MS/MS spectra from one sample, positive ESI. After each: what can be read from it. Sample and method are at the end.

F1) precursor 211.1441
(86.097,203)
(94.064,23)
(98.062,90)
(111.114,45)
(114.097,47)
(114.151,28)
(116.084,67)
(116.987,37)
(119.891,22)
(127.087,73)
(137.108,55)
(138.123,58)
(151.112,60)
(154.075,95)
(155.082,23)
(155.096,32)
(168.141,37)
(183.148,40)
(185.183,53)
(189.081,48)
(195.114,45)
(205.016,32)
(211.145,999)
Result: C11H19N2O2+; most likely C11H18N2O2 as [M+H]+. No structure assigned. Observed at 271 s.

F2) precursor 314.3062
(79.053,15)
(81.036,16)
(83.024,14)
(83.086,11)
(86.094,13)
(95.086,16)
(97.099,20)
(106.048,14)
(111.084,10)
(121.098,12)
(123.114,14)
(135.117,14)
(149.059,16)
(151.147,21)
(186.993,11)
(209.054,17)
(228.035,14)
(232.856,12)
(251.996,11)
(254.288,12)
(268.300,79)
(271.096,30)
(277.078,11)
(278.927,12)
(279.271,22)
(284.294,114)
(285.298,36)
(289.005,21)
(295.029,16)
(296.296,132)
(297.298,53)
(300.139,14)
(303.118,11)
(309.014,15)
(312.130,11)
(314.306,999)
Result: C19H40NO2+; most likely C19H39NO2 as [M+H]+. No structure assigned. Observed at 275 s.
Fragment ions: m/z 79.053 C6H7+; m/z 83.086 C6H11+; m/z 95.086 C7H11+; m/z 135.117 C10H15+; m/z 151.147 C11H19+; m/z 268.300 C18H38N+; m/z 284.294 C18H38NO+; m/z 296.296 C19H38NO+; m/z 314.306 C19H40NO2+ (precursor)

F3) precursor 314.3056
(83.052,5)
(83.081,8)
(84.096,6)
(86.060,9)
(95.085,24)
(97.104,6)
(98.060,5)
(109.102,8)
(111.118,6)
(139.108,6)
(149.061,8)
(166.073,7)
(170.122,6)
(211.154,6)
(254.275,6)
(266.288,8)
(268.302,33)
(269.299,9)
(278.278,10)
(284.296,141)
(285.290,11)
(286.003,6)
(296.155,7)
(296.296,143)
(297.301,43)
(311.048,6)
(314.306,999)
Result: C19H40NO2+; most likely C19H39NO2 as [M+H]+. No structure assigned. A better scan would help confirm this. Observed at 276 s.
Fragment ions: m/z 86.060 C4H8NO+; m/z 95.085 C7H11+; m/z 284.296 C18H38NO+; m/z 296.296 C19H38NO+; m/z 314.306 C19H40NO2+ (precursor)

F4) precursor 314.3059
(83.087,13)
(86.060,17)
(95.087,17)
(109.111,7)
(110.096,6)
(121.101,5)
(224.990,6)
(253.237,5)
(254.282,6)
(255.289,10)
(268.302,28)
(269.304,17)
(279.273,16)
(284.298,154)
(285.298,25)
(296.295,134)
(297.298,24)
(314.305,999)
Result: Ion formula C19H40NO2+; adduct and structure open. A better scan would help confirm this. Observed at 278 s.

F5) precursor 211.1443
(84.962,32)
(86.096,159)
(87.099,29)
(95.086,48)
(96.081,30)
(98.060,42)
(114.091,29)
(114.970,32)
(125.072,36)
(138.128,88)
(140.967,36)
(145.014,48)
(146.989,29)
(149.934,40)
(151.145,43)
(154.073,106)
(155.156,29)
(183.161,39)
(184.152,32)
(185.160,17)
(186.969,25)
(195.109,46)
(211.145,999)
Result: Tentatively Cyclo(proline-leucine), CC(C)CC1NC(=O)C2CCCN2C1=O or a related isomer (C11H18N2O2, [M+H]+). Observed at 278 s.

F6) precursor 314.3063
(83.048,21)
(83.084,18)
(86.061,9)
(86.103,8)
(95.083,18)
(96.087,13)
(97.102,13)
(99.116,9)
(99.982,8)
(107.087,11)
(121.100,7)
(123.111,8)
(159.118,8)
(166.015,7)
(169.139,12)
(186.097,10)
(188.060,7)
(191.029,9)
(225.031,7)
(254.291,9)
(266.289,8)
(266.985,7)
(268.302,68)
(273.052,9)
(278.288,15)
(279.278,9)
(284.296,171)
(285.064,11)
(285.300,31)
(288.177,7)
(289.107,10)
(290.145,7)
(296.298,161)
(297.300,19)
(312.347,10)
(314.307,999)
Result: Ion formula C19H40NO2+; adduct and structure open. A better scan would help confirm this. Observed at 279 s.

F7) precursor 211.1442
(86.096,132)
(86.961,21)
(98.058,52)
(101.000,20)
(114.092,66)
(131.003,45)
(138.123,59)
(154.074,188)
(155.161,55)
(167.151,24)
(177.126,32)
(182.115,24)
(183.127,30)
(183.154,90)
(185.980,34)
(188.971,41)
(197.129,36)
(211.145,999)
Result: Tentatively Cyclo(proline-leucine), CC(C)CC1NC(=O)C2CCCN2C1=O or a related isomer (C11H18N2O2, [M+H]+). Observed at 280 s.

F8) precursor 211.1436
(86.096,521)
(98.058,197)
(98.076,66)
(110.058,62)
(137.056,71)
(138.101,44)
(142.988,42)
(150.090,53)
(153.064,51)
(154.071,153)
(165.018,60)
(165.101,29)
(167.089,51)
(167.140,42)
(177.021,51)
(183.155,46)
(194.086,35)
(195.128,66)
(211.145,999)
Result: C11H19N2O2+; most likely C11H18N2O2 as [M+H]+. No structure assigned. Observed at 281 s.
Fragment ions: m/z 86.096 C5H12N+; m/z 110.058 C6H8NO+; m/z 150.090 C9H12NO+; m/z 153.064 C7H9N2O2+; m/z 165.101 C9H13N2O+; m/z 211.145 C11H19N2O2+ (precursor)

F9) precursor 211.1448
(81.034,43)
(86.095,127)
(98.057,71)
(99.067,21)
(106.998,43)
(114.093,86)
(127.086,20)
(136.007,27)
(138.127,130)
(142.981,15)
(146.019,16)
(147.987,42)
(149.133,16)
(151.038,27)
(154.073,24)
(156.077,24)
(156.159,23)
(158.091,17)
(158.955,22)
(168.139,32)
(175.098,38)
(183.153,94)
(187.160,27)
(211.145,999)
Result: Cyclo(proline-leucine), CC(C)CC1NC(=O)C2CCCN2C1=O or a close isomer (C11H18N2O2, [M+H]+). Observed at 282 s.

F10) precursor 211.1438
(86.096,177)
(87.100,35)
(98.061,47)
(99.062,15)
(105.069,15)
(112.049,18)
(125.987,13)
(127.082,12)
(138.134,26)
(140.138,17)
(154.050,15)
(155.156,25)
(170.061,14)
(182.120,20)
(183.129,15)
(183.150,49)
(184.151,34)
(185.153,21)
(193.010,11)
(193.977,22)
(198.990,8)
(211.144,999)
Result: C11H19N2O2+; most likely C11H18N2O2 as [M+H]+. No structure assigned. Observed at 283 s.

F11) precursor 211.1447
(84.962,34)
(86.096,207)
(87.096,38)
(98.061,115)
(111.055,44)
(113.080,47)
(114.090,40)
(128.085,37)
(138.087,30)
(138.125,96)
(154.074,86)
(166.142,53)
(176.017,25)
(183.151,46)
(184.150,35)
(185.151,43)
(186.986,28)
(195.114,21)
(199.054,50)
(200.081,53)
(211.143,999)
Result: Tentatively Cyclo(proline-leucine), CC(C)CC1NC(=O)C2CCCN2C1=O or a related isomer (C11H18N2O2, [M+H]+). Observed at 284 s.

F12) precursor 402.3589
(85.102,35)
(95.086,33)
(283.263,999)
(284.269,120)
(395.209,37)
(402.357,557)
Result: Tentatively 2-hexadecanoyloxyethyl-bis(2-hydroxyethyl)-methylazanium, CCCCCCCCCCCCCCCC(=O)OCC[N+](C)(CCO)CCO or a related isomer (C23H48NO4, [M]+). Observed at 285 s.
Possible structures (probability): 2-hexadecanoyloxyethyl-bis(2-hydroxyethyl)-methylazanium, CCCCCCCCCCCCCCCC(=O)OCC[N+](C)(CCO)CCO as [M]+ 0.67; 2-[2-[2-(methylamino)ethoxy]ethoxy]ethyl hexadecanoate, CCCCCCCCCCCCCCCC(=O)OCCOCCOCCNC as [M+H]+ 0.05; other 0.28
Fragment ions: m/z 283.263 C18H35O2+; m/z 402.357 C23H48NO4+ (precursor)

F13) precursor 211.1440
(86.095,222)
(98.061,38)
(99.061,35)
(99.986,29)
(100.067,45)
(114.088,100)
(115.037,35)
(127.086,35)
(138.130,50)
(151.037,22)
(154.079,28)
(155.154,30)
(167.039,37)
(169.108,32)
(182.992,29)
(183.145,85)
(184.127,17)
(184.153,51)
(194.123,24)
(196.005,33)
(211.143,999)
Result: Tentatively Cyclo(proline-leucine), CC(C)CC1NC(=O)C2CCCN2C1=O or a related isomer (C11H18N2O2, [M+H]+). Observed at 286 s.

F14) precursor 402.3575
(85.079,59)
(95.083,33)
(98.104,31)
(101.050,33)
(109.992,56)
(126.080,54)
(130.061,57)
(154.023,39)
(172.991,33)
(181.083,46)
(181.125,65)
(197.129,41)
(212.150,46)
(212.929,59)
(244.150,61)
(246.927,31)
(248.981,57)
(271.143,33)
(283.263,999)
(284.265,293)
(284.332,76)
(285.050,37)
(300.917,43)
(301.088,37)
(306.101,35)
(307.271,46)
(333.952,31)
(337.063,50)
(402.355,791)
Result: Ion formula probably C23H48NO4+. Observed at 286 s.
Fragment ions: m/z 283.263 C18H35O2+; m/z 284.332 C19H42N+; m/z 402.355 C23H48NO4+ (precursor)

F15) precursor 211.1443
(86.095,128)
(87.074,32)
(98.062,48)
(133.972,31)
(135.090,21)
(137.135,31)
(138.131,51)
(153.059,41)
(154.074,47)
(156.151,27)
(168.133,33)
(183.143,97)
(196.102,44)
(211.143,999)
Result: C11H19N2O2+; most likely C11H18N2O2 as [M+H]+. No structure assigned. Observed at 286 s.

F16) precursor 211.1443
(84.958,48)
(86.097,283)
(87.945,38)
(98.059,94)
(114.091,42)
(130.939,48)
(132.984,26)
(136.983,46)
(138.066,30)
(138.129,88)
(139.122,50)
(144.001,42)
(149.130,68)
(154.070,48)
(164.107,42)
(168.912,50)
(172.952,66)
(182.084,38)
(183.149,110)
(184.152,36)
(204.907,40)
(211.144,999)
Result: Tentatively Cyclo(proline-leucine), CC(C)CC1NC(=O)C2CCCN2C1=O or a related isomer (C11H18N2O2, [M+H]+). Observed at 288 s.

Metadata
Species named by the depositors: Homo sapiens
MS platform: maXis
Material: culture supernatant
Strain: Bacteroides fragilis 3 1 12
Setting: anaerobic
Method: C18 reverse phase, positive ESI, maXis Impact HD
Medium: tryptic soy broth
Extract: SPE, 100% methanol elution
Project: HMP cultures full set
